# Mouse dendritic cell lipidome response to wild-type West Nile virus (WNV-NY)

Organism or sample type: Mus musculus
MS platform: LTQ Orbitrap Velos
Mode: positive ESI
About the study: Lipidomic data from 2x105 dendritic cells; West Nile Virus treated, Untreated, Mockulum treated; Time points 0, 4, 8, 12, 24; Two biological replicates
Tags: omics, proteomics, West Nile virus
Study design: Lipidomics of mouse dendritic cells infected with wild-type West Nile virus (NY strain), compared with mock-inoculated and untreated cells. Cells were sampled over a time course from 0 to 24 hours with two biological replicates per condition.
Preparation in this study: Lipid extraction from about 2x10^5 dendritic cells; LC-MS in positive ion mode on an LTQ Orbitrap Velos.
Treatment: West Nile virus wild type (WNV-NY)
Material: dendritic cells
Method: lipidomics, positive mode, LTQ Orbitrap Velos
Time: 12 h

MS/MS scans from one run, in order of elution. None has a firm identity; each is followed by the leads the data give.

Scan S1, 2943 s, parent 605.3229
strong (>30%): 271.1855 279.0648 335.1382 549.2559 [C29H43O6P2+]
medium (5-30%): 158.9931 215.0500 223.0055 241.0584 243.1533 297.0797 353.1434 399.1233 437.1216 493.1783
weak (<5%): 335.7505
Likely Bis (2,4-di-tert-butylphenyl) pentaerythritol diphosphite, CC(C)(C)c1ccc(OP2OCC3(CO2)COP(Oc2ccc(C(C)(C)C)cc2C(C)(C)C)OC3)c(C(C)(C)C)c1 (C33H50O6P2, [M+H]+). Likely class: Benzene and substituted derivatives. A better scan would help confirm this.
Chance of each structure for C33H50O6P2 [M+H]+: Bis (2,4-di-tert-butylphenyl) pentaerythritol diphosphite, CC(C)(C)c1ccc(OP2OCC3(CO2)COP(Oc2ccc(C(C)(C)C)cc2C(C)(C)C)OC3)c(C(C)(C)C)c1: 0.73; something else: 0.27

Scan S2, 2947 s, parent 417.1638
strong (>30%): 417.1633 [C19H31O6P2+ (precursor)]
medium (5-30%): 117.0113 147.0221 [C5H8O3P+] 147.1184 [C11H15+] 165.0329 229.0050 304.2642 305.0367 [C11H15O6P2+] 305.2676 361.1003 [C15H23O6P2+]
weak (<5%): 159.0218 [C6H8O3P+] 210.9939 [C5H9O5P2+] 215.0859 215.1452 [C15H19O+] 223.0547 279.1166 387.1522 [C18H29O5P2+]
The ion is C19H31O6P2+.

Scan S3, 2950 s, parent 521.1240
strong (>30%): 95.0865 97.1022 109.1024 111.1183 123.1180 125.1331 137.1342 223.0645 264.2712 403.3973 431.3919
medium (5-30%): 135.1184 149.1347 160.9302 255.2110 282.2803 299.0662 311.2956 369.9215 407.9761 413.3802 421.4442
Fragments with one fitting formula: 149.1347 C11H17+, 125.1331 C9H17+, 111.1183 C8H15+, 97.1022 C7H13+. Formula: undetermined. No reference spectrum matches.

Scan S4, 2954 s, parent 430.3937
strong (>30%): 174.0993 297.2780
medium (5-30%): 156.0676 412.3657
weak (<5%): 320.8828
The ion is C25H52NO4+. A better scan would help confirm this.

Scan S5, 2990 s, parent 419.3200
strong (>30%): 149.0250 [C8H5O3+]
medium (5-30%): 95.0867 [C7H11+] 97.1018 [C7H13+] 107.0860 [C8H11+] 109.1023 [C8H13+] 111.1184 [C8H15+] 117.0112 121.1026 [C9H13+] 123.1188 [C9H15+] 135.1181 [C10H15+] 142.9003 147.1183 [C11H15+] 148.1198 163.1490 [C12H19+] 165.0334 219.1772 [C15H23O+] 229.0062 231.0099 361.3495 362.1013 363.1087 401.3815
C26H43O4+; most likely C26H42O4 as [M+H]+. No structure assigned. Likely class: Benzene and substituted derivatives. A better scan would help confirm this.

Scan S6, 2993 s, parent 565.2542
strong (>30%): 215.1451 [C15H19O+] 223.0541 271.2084 [C19H27O+] 279.1172 453.1271 [C21H27O7P2+] 509.1904 [C25H35O7P2+] 565.2538 [C29H43O7P2+ (precursor)]
medium (5-30%): 159.0822 [C11H11O+] 193.0435 213.1662 [C16H21+] 241.0644 [C11H14O4P+] 243.1768 [C17H23O+] 282.2820 297.1286 310.3133 327.3404 335.1806 377.0954 [C15H23O7P2+] 397.0650 [C17H19O7P2+]
weak (<5%): 231.0798 [C10H16O4P+] 241.1975 [C18H25+] 321.0324 [C11H15O7P2+]
Tentative composition C29H43O7P2+.

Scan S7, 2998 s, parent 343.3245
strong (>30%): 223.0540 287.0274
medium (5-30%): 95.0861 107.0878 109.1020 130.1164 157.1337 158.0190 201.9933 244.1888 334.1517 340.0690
Tentative composition C21H43O3+. A better scan would help confirm this.

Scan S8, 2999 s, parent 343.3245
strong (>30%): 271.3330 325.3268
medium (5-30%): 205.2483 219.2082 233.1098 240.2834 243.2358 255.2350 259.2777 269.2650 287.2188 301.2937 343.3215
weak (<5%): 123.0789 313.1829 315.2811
Tentative composition C21H43O3+. A better scan would help confirm this. Some main peaks are unassigned, so the spectrum may be mixed.

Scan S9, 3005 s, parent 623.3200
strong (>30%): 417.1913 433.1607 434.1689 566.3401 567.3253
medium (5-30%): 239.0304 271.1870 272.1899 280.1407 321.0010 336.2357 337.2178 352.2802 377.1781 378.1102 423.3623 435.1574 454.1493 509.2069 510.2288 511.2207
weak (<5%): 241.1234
Tentative composition C33H51O7P2+. The selected precursor is its M+2 isotope peak.

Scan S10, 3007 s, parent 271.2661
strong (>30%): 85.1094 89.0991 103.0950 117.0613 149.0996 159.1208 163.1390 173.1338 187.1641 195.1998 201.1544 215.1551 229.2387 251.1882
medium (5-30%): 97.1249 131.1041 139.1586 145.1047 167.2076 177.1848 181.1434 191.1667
The ion is C17H35O2+. A better scan would help confirm this. Some main peaks are unassigned, so the spectrum may be mixed.

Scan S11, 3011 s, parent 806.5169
strong (>30%): 370.1457 588.3274 [C36H43N3NaO3+]
medium (5-30%): 241.0912 371.0895 589.3414
weak (<5%): 184.0804
C48H69N3NaO6+; most likely C48H69N3O6 as [M+Na]+. No structure assigned. Likely class: Benzene and substituted derivatives. A better scan would help confirm this.
Chance of each structure for C48H69N3O6 [M+Na]+: Irganox 3114, CC(C)(C)c1cc(Cn2c(=O)n(Cc3cc(C(C)(C)C)c(O)c(C(C)(C)C)c3)c(=O)n(Cc3cc(C(C)(C)C)c(O)c(C(C)(C)C)c3)c2=O)cc(C(C)(C)C)c1O: 0.30; something else: 0.70

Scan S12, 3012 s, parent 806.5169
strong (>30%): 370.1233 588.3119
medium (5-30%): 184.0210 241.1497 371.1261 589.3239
C48H69N3NaO6+; most likely C48H69N3O6 as [M+Na]+. No structure assigned. Likely class: Benzene and substituted derivatives. A better scan would help confirm this.
Chance of each structure for C48H69N3O6 [M+Na]+: Irganox 3114, CC(C)(C)c1cc(Cn2c(=O)n(Cc3cc(C(C)(C)C)c(O)c(C(C)(C)C)c3)c(=O)n(Cc3cc(C(C)(C)C)c(O)c(C(C)(C)C)c3)c2=O)cc(C(C)(C)C)c1O: 0.30; something else: 0.70

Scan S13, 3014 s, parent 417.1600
strong (>30%): 417.1633 [C19H31O6P2+ (precursor)]
medium (5-30%): 117.0113 147.0221 [C5H8O3P+] 165.0329 229.0049 361.1004 [C15H23O6P2+]
weak (<5%): 147.1183 [C11H15+] 159.0222 [C6H8O3P+] 189.1657 [C14H21+] 210.9940 [C5H9O5P2+] 215.0856 215.1454 [C15H19O+] 223.0543 271.2086 279.1178 305.0370 [C11H15O6P2+] 331.0887 [C14H21O5P2+] 353.1911 387.1532 [C18H29O5P2+]
[M+H]+ of C19H30O6P2; a weak lead is CC(C)(C)c1ccc(OP2OCC3(COP(O)OC3)CO2)c(C(C)(C)C)c1 or something close to it.
Chance of each structure for C19H30O6P2 [M+H]+: CC(C)(C)c1ccc(OP2OCC3(COP(O)OC3)CO2)c(C(C)(C)C)c1: 0.35; CC(C)(C)c1cccc(C(C)(C)C)c1OP1OCC2(COP(O)OC2)CO1 (in silico): 0.03; something else: 0.62

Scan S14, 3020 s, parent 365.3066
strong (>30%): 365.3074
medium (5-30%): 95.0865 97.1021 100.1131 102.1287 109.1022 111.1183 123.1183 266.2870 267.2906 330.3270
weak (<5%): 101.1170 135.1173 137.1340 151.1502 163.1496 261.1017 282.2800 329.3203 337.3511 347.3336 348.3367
Fragments with one fitting formula: 111.1183 C8H15+, 102.1287 C6H16N+, 100.1131 C6H14N+, 97.1021 C7H13+. Formula: undetermined. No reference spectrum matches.

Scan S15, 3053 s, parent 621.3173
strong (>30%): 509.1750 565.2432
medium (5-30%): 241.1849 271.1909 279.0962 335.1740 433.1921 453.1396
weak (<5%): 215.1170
The ion is C33H51O7P2+. A better scan would help confirm this.

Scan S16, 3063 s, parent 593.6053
strong (>30%): 310.3136 [C20H40NO+] 327.3401 [C20H43N2O+]
medium (5-30%): 282.2806 [C18H36NO+] 309.3298 [C20H41N2+] 312.3295 [C20H42NO+]
Likely CCCCCCCCCCCCCCCCCC(=O)NCCNC(=O)CCCCCCCCCCCCCCCCC or a close isomer (C38H76N2O2, [M+H]+). Likely class: Fatty Acyls.
Chance of each structure for C38H76N2O2 [M+H]+: CCCCCCCCCCCCCCCCCC(=O)NCCNC(=O)CCCCCCCCCCCCCCCCC: 0.73; something else: 0.27

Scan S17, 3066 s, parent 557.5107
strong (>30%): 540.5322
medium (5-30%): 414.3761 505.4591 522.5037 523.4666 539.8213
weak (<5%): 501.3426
The ion is C36H65N2O2+. A better scan would help confirm this. Some main peaks are unassigned, so the spectrum may be mixed.

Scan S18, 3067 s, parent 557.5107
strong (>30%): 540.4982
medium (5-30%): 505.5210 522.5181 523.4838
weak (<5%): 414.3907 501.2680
The ion is C36H65N2O2+. A better scan would help confirm this.

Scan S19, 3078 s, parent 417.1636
strong (>30%): 417.1635 [C19H31O6P2+ (precursor)]
medium (5-30%): 117.0113 147.0222 [C5H8O3P+] 147.1185 [C11H15+] 165.0330 229.0050 305.0371 [C11H15O6P2+] 361.1005 [C15H23O6P2+]
weak (<5%): 91.0555 [C7H7+] 133.1028 [C10H13+] 159.0222 [C6H8O3P+] 161.1346 [C12H17+] 189.1657 [C14H21+] 210.9940 [C5H9O5P2+] 215.0852 [C10H16O3P+] 215.1452 [C15H19O+] 223.0541 271.2089 279.1179 287.0260 [C11H13O5P2+] 331.0894 [C14H21O5P2+] 387.1528 [C18H29O5P2+]
[M+H]+ of C19H30O6P2; a weak lead is CC(C)(C)c1ccc(OP2OCC3(COP(O)OC3)CO2)c(C(C)(C)C)c1 or something close to it.
Chance of each structure for C19H30O6P2 [M+H]+: CC(C)(C)c1ccc(OP2OCC3(COP(O)OC3)CO2)c(C(C)(C)C)c1: 0.35; something else: 0.65

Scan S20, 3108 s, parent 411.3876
strong (>30%): 109.1024 [C8H13+]
medium (5-30%): 95.0865 [C7H11+] 183.8653 255.9497 271.9431 293.2829 311.3284 320.7569 369.1238 399.7000
weak (<5%): 168.9255
Tentative composition C26H51O3+.
Chance of each structure for C26H50O3 [M+H]+: 4-(oxolan-2-yl)butan-2-yl octadecanoate, CCCCCCCCCCCCCCCCCC(=O)OC(C)CCC1CCCO1: 0.20; 6-(oxiran-2-yl)hexyl octadecanoate, CCCCCCCCCCCCCCCCCC(=O)OCCCCCCC1CO1: 0.04; octyl (Z,12R)-12-hydroxyoctadec-9-enoate, CCCCCCCCOC(=O)CCCCCCCC=CCC(O)CCCCCC: 0.03; something else: 0.73

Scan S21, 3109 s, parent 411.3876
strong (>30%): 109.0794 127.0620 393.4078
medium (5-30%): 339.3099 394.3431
Tentative composition C26H51O3+. A better scan would help confirm this. Some main peaks are unassigned, so the spectrum may be mixed.

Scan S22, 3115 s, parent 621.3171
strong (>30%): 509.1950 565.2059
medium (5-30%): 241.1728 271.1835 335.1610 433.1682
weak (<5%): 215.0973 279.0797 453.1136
The ion is C33H51O7P2+. A better scan would help confirm this.
